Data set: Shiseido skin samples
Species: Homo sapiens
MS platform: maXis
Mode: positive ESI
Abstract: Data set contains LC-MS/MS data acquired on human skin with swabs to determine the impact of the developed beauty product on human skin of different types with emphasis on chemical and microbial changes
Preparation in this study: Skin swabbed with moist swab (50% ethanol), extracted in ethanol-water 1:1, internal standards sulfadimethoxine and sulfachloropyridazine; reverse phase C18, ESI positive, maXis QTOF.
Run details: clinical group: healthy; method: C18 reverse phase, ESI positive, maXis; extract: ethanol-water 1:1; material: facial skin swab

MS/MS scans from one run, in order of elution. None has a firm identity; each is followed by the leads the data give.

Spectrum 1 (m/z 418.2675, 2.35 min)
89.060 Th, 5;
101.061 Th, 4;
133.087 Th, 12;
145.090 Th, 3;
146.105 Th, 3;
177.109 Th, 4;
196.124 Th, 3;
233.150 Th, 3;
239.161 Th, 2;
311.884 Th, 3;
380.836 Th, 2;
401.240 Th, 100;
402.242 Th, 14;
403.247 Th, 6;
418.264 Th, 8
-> C17H40NO10+; most likely C17H36O10 as [M+NH4]+. No structure assigned. Likely class: Glycerolipids.
Fragment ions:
418.264 C17H40NO10+ precursor
401.240 C17H37O10+ loss of NH3
133.087 C6H13O3+
89.060 C4H9O2+
Chance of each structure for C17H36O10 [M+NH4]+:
6% OCCOCCOCCOCCOCC(O)COCCOCCOCCO (in silico)
5% OCCOCCOCCOCCOCCOCC(O)COCCOCCO (in silico)
89% something else

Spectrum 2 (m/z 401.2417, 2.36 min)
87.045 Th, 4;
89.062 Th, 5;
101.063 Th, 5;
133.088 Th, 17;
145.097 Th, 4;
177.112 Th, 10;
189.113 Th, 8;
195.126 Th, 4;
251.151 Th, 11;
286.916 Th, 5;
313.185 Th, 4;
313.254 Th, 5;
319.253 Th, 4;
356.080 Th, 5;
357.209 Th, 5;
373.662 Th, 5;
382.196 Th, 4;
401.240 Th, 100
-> The ion is C17H37O10+. A better scan would help confirm this.

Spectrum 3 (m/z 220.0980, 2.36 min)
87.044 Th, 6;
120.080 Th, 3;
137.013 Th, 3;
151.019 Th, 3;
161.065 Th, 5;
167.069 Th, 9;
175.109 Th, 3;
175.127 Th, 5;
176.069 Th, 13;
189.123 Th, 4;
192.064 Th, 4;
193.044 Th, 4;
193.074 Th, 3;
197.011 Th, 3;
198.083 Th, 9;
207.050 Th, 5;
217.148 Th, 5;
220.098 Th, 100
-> Tentative composition C12H14NO3+. A better scan would help confirm this.

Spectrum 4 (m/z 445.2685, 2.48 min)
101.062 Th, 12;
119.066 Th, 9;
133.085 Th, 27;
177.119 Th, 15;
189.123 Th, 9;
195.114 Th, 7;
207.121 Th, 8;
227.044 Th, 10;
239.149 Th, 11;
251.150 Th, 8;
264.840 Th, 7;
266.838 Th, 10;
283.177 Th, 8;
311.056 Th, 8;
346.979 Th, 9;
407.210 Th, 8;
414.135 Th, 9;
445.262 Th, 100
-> Tentative composition C19H41O11+. A better scan would help confirm this.

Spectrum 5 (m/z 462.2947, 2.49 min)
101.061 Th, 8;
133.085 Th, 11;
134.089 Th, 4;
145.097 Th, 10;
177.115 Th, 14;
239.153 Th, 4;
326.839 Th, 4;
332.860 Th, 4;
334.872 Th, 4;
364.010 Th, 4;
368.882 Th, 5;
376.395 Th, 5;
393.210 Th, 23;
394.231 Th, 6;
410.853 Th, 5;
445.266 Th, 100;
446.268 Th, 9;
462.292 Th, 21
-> Tentative composition C19H44NO11+. This ion alone may not settle the call.
Fragment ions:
462.292 C19H44NO11+ precursor
445.266 C19H41O11+ loss of NH3
133.085 C6H13O3+
101.061 C5H9O2+

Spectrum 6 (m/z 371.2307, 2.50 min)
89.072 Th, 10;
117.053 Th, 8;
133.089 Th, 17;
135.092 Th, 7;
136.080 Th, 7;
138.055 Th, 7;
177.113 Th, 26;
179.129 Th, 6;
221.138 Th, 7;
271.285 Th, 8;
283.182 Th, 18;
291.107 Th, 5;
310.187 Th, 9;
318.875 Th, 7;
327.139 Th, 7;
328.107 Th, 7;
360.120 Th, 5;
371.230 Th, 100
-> The ion is C16H35O9+. A better scan would help confirm this.

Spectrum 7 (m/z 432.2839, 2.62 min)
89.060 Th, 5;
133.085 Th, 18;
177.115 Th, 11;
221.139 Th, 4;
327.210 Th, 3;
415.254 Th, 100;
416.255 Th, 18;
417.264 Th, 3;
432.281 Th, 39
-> [M+NH4]+ of C18H38O10, probably Nonaethylene glycol, OCCOCCOCCOCCOCCOCCOCCOCCOCCO. Likely class: Organooxygen compounds.
Fragment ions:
432.281 C18H42NO10+ precursor
415.254 C18H39O10+ loss of NH3
133.085 C6H13O3+ (piece *CCOCCOCCO)
89.060 C4H9O2+ (piece *CCOCCO)
Chance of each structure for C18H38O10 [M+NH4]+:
86% Nonaethylene glycol, OCCOCCOCCOCCOCCOCCOCCOCCOCCO
14% something else

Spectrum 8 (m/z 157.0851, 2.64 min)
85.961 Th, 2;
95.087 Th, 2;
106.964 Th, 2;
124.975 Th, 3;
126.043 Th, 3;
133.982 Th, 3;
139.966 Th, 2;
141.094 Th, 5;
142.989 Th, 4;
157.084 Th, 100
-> Tentative composition C6H14NaO3+. A better scan would help confirm this.

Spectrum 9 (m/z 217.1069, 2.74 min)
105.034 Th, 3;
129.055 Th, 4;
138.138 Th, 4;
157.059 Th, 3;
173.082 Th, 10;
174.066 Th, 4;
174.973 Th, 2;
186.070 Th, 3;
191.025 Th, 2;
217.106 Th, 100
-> Tentative composition C10H17O5+. Possibly formed in the source.

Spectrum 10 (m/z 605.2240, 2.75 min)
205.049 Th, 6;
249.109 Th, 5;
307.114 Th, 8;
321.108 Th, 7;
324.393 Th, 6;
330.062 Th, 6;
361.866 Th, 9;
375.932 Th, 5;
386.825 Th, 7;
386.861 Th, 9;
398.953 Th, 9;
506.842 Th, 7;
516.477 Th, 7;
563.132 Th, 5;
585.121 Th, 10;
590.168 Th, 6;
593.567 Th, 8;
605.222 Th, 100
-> Tentative composition C28H38NaO13+. A better scan would help confirm this.

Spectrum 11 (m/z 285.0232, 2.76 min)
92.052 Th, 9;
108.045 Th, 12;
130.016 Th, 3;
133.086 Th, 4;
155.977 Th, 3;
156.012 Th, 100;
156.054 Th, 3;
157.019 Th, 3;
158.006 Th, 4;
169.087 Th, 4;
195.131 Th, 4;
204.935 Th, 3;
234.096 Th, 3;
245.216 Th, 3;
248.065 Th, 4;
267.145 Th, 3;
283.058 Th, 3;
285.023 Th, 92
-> [M+H]+ of C10H9ClN4O2S, probably Sulfachloropyridazine, Nc1ccc(S(=O)(=O)Nc2ccc(Cl)nn2)cc1. Likely class: Benzene and substituted derivatives.
Fragment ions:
285.023 C10H10ClN4O2S+ precursor
156.012 C6H6NO2S+ (piece *S(=O)(=O)c1ccc(N)cc1)
108.045 C6H6NO+
Chance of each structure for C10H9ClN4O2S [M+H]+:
77% Sulfachloropyridazine, Nc1ccc(S(=O)(=O)Nc2ccc(Cl)nn2)cc1
11% Sulfaclozine, Nc1ccc(S(=O)(=O)Nc2cncc(Cl)n2)cc1
12% something else

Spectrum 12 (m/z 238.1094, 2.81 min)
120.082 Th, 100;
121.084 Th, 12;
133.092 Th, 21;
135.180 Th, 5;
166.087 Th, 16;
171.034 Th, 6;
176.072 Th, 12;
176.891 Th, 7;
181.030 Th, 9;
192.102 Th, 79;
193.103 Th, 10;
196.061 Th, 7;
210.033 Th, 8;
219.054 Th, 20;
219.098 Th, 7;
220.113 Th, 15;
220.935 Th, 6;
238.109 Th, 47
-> [M+H]+ of C12H15NO4; best candidate, uncertain: N-lactoyl-phenylalanine, CC(O)C(=O)NC(Cc1ccccc1)C(=O)O. Likely class: Carboxylic acids and derivatives. A better scan would help confirm this.
Fragment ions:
238.109 C12H16NO4+ precursor
196.061 C9H10NO4+ loss of C3H6
192.102 C11H14NO2+ loss of CH2O2
176.072 C10H10NO2+ loss of C2H6O2
166.087 C9H12NO2+ loss of C3H4O2
120.082 C8H10N+
Chance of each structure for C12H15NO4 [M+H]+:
56% N-lactoyl-phenylalanine, CC(O)C(=O)NC(Cc1ccccc1)C(=O)O
6% 3-hydroxypropionyl phenylalanine, O=C(CCO)NC(Cc1ccccc1)C(=O)O
38% something else

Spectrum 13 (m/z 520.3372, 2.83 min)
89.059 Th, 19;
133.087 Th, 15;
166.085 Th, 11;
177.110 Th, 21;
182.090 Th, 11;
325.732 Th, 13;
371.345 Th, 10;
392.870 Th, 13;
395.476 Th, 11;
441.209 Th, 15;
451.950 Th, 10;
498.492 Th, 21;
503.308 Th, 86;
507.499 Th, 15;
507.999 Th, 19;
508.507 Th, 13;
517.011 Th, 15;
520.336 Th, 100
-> Tentative composition C22H50NO12+. A better scan would help confirm this.

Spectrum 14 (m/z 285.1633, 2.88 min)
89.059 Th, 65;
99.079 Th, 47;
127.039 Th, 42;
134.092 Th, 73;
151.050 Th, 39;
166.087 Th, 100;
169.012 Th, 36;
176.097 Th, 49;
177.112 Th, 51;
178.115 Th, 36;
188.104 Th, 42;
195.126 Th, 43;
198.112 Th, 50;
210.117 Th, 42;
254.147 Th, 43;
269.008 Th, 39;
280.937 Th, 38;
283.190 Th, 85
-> Tentative composition C17H21N2O2+. A better scan would help confirm this. Much of the strong signal is not assigned to this ion.

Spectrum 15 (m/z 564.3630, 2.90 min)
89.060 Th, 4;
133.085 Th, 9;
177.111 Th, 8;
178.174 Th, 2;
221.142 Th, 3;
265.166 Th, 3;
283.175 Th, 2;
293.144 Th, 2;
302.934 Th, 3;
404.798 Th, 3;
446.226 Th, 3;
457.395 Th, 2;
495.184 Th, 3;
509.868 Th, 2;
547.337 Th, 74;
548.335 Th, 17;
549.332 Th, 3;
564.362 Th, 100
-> [M+NH4]+ of C24H50O13, probably dodecaethylene glycol, OCCOCCOCCOCCOCCOCCOCCOCCOCCOCCOCCOCCO. Likely class: Organooxygen compounds.
Fragment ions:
564.362 C24H54NO13+ precursor
547.337 C24H51O13+ loss of NH3
177.111 C8H17O4+ (piece *CCOCCOCCOCCO)
133.085 C6H13O3+ (piece *CCOCCOCCO)
89.060 C4H9O2+ (piece *CCOCCO)
Chance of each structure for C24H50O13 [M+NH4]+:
77% dodecaethylene glycol, OCCOCCOCCOCCOCCOCCOCCOCCOCCOCCOCCOCCO
23% something else

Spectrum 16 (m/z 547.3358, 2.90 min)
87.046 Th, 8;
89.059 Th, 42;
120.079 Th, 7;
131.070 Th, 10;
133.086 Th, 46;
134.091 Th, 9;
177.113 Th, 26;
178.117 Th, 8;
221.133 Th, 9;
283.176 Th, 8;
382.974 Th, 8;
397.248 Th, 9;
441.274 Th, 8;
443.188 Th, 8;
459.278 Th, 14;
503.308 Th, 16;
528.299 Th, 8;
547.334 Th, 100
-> Fragments with one fitting formula: 89.059 C4H9O2+, 87.046 C4H7O2+. Possible markers: 89.059 (polyethylene glycol unit). No confident formula. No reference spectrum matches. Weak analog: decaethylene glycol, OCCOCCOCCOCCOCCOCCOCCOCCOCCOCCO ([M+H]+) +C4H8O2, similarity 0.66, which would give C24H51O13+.

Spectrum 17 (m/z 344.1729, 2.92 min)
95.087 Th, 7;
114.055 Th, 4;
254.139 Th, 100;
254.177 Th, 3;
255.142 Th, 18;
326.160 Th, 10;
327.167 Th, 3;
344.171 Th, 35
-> Neutral losses: H2O to 326.160. Fragments with one fitting formula: 95.087 C7H11+. Formula candidates: C15H27N3O4P+ (72% of fragment height). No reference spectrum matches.

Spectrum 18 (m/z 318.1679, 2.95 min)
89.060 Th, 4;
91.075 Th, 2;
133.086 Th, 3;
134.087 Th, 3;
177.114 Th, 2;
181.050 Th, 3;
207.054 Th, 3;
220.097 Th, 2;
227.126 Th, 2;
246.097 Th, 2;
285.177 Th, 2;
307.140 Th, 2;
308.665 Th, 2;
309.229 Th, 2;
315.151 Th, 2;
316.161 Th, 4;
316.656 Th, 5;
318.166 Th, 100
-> Tentative composition C16H25NNaO4+. This ion alone may not settle the call.

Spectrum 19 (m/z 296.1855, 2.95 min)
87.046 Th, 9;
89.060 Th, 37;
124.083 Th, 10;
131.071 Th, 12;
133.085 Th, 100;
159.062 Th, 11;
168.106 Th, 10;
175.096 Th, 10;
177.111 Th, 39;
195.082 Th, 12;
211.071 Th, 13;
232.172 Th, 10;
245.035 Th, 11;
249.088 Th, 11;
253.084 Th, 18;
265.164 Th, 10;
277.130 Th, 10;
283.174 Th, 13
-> Tentative composition C16H26NO4+.
Fragment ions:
232.172 C15H22NO+ loss of CH2O2 + H2O
175.096 C8H15O4+
131.071 C6H11O3+
87.046 C4H7O2+

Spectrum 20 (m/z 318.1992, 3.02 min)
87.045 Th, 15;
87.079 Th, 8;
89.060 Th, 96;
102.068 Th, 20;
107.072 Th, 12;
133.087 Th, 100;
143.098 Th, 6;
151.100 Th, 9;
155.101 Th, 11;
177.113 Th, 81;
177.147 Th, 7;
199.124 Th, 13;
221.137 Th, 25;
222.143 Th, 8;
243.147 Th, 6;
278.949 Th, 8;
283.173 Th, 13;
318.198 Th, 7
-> Fragments with one fitting formula: 89.060 C4H9O2+, 87.045 C4H7O2+. Possible markers: 89.060 (polyethylene glycol unit). No confident formula. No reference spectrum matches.

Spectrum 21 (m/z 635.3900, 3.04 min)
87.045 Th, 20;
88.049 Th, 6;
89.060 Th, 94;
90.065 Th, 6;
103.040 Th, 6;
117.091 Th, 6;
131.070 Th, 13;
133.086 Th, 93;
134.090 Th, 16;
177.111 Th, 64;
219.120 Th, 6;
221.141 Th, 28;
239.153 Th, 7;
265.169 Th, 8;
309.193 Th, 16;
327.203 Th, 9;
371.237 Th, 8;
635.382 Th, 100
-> [M+H]+ of C28H58O15; best candidate, uncertain: HO-PEG14-OH, OCCOCCOCCOCCOCCOCCOCCOCCOCCOCCOCCOCCOCCOCCO. Likely class: Organooxygen compounds.
Fragment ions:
635.382 C28H59O15+ precursor
327.203 C14H31O8+
309.193 C14H29O7+
221.141 C10H21O5+
219.120 C10H19O5+
177.111 C8H17O4+
133.086 C6H13O3+
131.070 C6H11O3+
117.091 C6H13O2+
103.040 C4H7O3+
89.060 C4H9O2+
87.045 C4H7O2+
Chance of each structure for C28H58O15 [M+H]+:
66% HO-PEG14-OH, OCCOCCOCCOCCOCCOCCOCCOCCOCCOCCOCCOCCOCCOCCO
34% something else

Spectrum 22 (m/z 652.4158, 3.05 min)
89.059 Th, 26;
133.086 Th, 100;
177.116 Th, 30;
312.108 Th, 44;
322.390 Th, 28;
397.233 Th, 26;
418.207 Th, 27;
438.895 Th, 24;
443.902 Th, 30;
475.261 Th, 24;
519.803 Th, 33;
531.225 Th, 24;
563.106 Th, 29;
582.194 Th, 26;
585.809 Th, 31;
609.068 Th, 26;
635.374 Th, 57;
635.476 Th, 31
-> Tentative composition C28H62NO15+. A better scan would help confirm this.

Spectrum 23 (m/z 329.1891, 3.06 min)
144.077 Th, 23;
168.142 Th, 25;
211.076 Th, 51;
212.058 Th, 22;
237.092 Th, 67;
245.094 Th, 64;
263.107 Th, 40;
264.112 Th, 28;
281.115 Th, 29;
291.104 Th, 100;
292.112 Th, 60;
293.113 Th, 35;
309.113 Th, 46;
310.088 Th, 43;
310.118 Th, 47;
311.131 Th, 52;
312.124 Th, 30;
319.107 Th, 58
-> Tentative composition C19H25N2O3+. A better scan would help confirm this. Much of the strong signal is not assigned to this ion.

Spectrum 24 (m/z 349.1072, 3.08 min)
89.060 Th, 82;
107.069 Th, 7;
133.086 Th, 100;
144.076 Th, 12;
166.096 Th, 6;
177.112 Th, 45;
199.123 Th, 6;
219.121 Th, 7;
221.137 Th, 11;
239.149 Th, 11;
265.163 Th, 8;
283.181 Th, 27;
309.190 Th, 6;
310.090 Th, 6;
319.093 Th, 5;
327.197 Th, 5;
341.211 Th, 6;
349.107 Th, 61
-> Tentative composition C19H18NaO5+. This ion alone may not settle the call.

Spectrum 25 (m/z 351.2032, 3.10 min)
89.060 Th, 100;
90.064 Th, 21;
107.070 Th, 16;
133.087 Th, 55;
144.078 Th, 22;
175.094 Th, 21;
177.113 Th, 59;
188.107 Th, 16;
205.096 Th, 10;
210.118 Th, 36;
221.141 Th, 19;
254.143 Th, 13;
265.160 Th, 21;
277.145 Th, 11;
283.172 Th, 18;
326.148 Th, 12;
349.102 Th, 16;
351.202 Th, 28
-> Fragments with one fitting formula: 89.060 C4H9O2+. Possible markers: 89.060 (polyethylene glycol unit). No confident formula. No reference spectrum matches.
